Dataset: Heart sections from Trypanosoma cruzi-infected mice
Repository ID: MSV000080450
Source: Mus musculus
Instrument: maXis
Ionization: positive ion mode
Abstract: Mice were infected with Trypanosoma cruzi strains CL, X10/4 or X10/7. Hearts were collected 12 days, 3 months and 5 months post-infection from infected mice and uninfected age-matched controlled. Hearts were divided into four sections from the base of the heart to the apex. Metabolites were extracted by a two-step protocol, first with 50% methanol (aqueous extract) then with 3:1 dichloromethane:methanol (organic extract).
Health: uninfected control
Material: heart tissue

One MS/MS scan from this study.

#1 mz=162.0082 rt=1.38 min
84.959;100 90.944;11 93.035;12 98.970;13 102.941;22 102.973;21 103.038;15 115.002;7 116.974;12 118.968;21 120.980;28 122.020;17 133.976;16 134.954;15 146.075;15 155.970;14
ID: Losses from the precursor: C2H4 to 133.976. No confident formula. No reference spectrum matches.
